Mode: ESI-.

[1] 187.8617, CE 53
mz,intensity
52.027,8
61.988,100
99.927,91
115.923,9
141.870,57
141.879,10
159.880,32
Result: Reads as inorganic or metal-containing ion. The spectrum may be mixed. Retention time: 10.5 min.

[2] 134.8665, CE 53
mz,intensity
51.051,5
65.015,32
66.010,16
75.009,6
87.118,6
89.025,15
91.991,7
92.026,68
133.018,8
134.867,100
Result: No formula scored well. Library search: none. The spectrum may be mixed. Retention time: 10.5 min.

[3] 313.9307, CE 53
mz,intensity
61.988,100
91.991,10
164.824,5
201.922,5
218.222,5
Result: Tentative formulas, best first: C8H6Cl2NO6S- 0.08. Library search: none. Retention time: 10.7 min.

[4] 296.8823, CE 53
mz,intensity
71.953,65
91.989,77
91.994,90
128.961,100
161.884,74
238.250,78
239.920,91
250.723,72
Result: Reads as inorganic or metal-containing ion. Retention time: 10.8 min.

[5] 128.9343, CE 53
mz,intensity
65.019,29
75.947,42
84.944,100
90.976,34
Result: Reads as inorganic or metal-containing ion. The spectrum may be mixed. Retention time: 10.8 min.

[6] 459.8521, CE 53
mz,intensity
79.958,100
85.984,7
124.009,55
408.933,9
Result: Reads as inorganic or metal-containing ion. Retention time: 11.0 min.

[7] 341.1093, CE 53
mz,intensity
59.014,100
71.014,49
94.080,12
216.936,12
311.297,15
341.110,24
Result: [M-H]- of C12H22O11; a weak lead is Trehalose, OCC1OC(OC2OC(CO)C(O)C(O)C2O)C(O)C(O)C1O or something close to it. Retention time: 11.0 min.
Structure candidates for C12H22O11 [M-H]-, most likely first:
Trehalose, OCC1OC(OC2OC(CO)C(O)C(O)C2O)C(O)C(O)C1O 11%
none of these 89%
Peaks:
59.014 C2H3O2-
71.014 C3H3O2-
341.110 C12H21O11- precursor

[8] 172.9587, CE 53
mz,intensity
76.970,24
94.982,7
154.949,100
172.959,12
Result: Reads as inorganic or metal-containing ion. Retention time: 11.1 min.

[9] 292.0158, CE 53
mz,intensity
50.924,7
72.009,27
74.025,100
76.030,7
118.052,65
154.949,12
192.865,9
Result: Fragments with one fitting formula: 74.025 C2H4NO2-, 72.009 C2H2NO2-. Possible markers: 74.025 (glycinate). No formula scored well. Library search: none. Retention time: 11.2 min.

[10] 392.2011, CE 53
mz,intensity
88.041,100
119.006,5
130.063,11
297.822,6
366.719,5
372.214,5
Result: Fragments with one fitting formula: 88.041 C3H6NO2-. Tentative formulas, best first: C20H30N3O3S- 0.32. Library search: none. Retention time: 11.3 min.

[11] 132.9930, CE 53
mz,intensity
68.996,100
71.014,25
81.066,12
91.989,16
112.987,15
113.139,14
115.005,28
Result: Fragments with one fitting formula: 71.014 C3H3O2-. No formula scored well. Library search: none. The spectrum may be mixed. Retention time: 12.0 min.

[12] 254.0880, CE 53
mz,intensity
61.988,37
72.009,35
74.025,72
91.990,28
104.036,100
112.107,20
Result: Tentative composition C8H16NO8-. Retention time: 12.1 min.
Peaks:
72.009 C2H2NO2- loss of C6H14O6
74.025 C2H4NO2- loss of C6H12O6
104.036 C3H6NO3- loss of C5H10O5

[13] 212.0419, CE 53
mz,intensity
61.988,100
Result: Tentative formulas, best first: C6H14NO3S2- 0.16. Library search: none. Retention time: 12.1 min.

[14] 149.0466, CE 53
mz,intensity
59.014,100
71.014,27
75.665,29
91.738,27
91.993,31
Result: C5H9O5-; most likely C5H10O5 as [M-H]-. No structure assigned. Retention time: 12.1 min.
Peaks:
59.014 C2H3O2- loss of C3H6O3
71.014 C3H3O2- loss of C2H6O3

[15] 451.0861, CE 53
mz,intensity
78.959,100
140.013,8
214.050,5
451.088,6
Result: Tentative composition C10H26N2NaO12P2-. Another ion of the same compound would help confirm this. Retention time: 12.7 min.
Peaks:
78.959 O3P-
451.088 C10H26N2NaO12P2- precursor

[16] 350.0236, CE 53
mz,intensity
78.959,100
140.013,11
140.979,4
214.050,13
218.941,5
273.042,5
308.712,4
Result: Reads as inorganic or metal-containing ion. Retention time: 12.8 min.

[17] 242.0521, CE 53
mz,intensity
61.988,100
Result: Mass differences fit C6H12O6 to 61.988. Tentative formulas, best first: C6H12NO9- 0.11. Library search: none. Retention time: 12.8 min.

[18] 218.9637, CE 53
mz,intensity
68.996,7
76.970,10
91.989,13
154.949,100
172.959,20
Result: Tentative composition C3H7O7S2-. Retention time: 12.9 min.
Peaks:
76.970 CHO2S- loss of C2H6O5S
154.949 C2H3O4S2- loss of CH2O2 + H2O
172.959 C2H5O5S2- loss of CH2O2

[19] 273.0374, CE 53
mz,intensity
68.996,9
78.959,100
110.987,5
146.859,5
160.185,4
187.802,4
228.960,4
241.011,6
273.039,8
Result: Tentative formulas, best first: C7H14O9P- 0.18. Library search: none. Retention time: 12.9 min.

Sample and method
Acquired on: Thermo Q Exactive Orbitrap
Study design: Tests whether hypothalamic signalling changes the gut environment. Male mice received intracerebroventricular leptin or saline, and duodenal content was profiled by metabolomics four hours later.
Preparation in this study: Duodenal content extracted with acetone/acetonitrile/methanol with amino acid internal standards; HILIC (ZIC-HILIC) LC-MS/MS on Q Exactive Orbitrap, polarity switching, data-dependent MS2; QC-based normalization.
Run type: pooled QC
Run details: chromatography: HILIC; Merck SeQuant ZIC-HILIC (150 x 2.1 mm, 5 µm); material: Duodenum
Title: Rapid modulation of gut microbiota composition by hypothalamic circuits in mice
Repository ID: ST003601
